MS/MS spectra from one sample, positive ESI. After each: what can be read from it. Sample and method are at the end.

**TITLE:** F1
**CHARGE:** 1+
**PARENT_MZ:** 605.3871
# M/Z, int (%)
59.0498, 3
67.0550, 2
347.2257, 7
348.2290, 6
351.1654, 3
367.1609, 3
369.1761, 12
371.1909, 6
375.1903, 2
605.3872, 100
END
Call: Fragments with one fitting formula: 59.0498 C3H7O+. Formula: undetermined. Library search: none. RT 36.5 min.

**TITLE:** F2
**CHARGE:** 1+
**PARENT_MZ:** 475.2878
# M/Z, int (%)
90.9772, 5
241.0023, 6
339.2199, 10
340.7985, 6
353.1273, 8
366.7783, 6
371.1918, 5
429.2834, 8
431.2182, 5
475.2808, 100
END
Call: Mass differences fit CH2O2 to 429.2834. Formula: undetermined. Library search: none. RT 36.5 min.

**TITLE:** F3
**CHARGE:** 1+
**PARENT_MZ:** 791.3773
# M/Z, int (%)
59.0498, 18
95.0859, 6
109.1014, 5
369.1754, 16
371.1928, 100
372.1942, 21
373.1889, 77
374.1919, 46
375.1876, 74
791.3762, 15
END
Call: Fragments with one fitting formula: 95.0859 C7H11+, 59.0498 C3H7O+. Formula: undetermined. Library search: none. RT 36.5 min.

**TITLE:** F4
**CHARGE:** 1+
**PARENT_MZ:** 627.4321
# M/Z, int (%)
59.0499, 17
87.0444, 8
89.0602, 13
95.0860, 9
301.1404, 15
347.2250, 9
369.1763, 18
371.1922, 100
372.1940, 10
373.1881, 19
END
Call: Fragments with one fitting formula: 95.0860 C7H11+, 89.0602 C4H9O2+, 87.0444 C4H7O2+. Formula: undetermined. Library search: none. RT 36.5 min.

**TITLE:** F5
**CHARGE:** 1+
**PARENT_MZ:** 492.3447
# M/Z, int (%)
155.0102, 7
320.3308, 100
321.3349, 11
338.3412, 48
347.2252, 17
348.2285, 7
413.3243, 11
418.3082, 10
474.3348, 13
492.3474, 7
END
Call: The ion is C25H51NO6P+. RT 36.5 min.

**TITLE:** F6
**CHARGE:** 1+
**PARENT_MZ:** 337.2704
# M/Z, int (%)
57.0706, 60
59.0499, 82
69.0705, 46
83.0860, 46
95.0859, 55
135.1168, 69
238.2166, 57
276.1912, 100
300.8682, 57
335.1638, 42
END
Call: Fragments with one fitting formula: 135.1168 C10H15+, 95.0859 C7H11+, 83.0860 C6H11+, 69.0705 C5H9+. Formula: undetermined. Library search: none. RT 36.5 min.

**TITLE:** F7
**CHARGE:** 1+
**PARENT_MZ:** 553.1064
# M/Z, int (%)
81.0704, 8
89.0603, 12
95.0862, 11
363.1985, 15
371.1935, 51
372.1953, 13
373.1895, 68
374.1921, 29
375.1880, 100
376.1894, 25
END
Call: Fragments with one fitting formula: 95.0862 C7H11+, 89.0603 C4H9O2+, 81.0704 C6H9+. Formula: undetermined. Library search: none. RT 36.6 min.

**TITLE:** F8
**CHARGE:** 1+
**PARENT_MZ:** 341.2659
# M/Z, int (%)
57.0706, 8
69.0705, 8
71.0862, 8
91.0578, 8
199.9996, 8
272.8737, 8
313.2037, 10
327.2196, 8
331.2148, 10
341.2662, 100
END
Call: Fragments with one fitting formula: 71.0862 C5H11+, 69.0705 C5H9+. Formula: undetermined. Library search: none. RT 36.6 min.

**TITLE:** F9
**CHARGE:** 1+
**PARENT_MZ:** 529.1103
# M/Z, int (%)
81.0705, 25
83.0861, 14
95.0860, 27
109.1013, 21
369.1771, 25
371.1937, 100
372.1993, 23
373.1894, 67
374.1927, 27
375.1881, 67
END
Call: Fragments with one fitting formula: 109.1013 C8H13+, 95.0860 C7H11+, 83.0861 C6H11+, 81.0705 C6H9+. Formula: undetermined. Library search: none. RT 36.6 min.

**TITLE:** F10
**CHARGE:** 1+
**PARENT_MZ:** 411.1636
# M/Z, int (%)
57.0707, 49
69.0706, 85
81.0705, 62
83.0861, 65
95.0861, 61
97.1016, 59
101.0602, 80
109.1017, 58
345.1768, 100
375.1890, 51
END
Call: Mass differences fit HCl to 375.1890. Fragments with one fitting formula: 109.1017 C8H13+, 101.0602 C5H9O2+, 97.1016 C7H13+, 95.0861 C7H11+, 83.0861 C6H11+, 81.0705 C6H9+, 69.0706 C5H9+. Formula: undetermined. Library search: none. RT 36.6 min.

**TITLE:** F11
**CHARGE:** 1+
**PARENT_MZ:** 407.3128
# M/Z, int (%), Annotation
69.0706, 25, C5H9+
81.0190, 24, CH5O4+
81.0704, 17, C6H9+
83.0860, 18, C6H11+
95.0856, 19, C7H11+
97.1015, 16, C7H13+
101.0600, 100, C5H9O2+
347.2255, 31, 
371.1939, 16, 
373.1885, 22, 
END
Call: Likely the lipid MG 20:1 (C23H44O4, [M+Na]+). This ion alone may not settle the call. RT 36.6 min.

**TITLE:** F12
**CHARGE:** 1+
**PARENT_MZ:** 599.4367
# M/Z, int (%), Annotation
57.0341, 10, C3H5O+
59.0499, 100, C3H7O+
89.0604, 10, C4H9O2+
101.0599, 22, C5H9O2+
104.1075, 5, 
115.0753, 4, C6H11O2+
117.0913, 25, C6H13O2+
371.1946, 19, 
373.1895, 10, 
493.2044, 9, 
END
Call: Tentatively CC(O)COC(C)COC(C)COC(C)COC(C)COCC(C)OCC(C)OCC(C)OCC(C)OCC(C)O or a related isomer (C30H62O11, [M+H]+). RT 36.6 min.
Possible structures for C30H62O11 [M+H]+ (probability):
- PPG (10), CC(O)COC(C)COC(C)COC(C)COC(C)COC(C)COC(C)COC(C)COC(C)COC(C)CO 30%
- CC(O)COC(C)COC(C)COC(C)COC(C)COCC(C)OCC(C)OCC(C)OCC(C)OCC(C)O 13%
- something else 57%

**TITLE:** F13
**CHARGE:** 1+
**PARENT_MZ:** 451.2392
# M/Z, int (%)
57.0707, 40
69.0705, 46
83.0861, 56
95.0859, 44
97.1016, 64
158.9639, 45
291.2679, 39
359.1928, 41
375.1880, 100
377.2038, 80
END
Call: Fragments with one fitting formula: 97.1016 C7H13+, 95.0859 C7H11+, 83.0861 C6H11+, 69.0705 C5H9+. Formula: undetermined. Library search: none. RT 36.7 min.

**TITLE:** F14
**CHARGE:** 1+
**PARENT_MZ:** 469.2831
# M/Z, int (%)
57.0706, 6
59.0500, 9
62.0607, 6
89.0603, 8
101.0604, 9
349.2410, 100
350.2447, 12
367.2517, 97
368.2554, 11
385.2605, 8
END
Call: Fragments with one fitting formula: 101.0604 C5H9O2+, 89.0603 C4H9O2+, 62.0607 C2H8NO+. Formula: undetermined. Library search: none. RT 36.7 min.

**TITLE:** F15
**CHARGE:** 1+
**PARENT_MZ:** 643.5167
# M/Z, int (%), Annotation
59.0499, 9, C3H7O+
95.0861, 15, C7H11+
104.1073, 17, C5H14NO+
262.2528, 59, C18H32N+
280.2629, 22, 
371.1944, 10, 
373.1895, 17, 
500.4828, 100, C34H62NO+
501.4860, 14, 
518.4933, 28, C34H64NO2+
END
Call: Tentatively CCCCCCCCCC=CCCC=CC(O)C(COP(=O)(O)CCN)NC(=O)CCCCCCCCCCCCCCC or a related isomer (C36H71N2O5P, [M+H]+). RT 36.7 min.
Possible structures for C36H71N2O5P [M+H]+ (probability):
- CCCCCCCCCC=CCCC=CC(O)C(COP(=O)(O)CCN)NC(=O)CCCCCCCCCCCCCCC 37%
- something else 63%

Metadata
Organism or sample type: Bathymodiolus puteoserpentis
Mass spectrometer: Q Exactive
Preparation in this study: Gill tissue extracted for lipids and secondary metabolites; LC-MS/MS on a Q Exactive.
Material: gill tissue
Dataset: Bathymodiolus comp
Tags: metabolomics
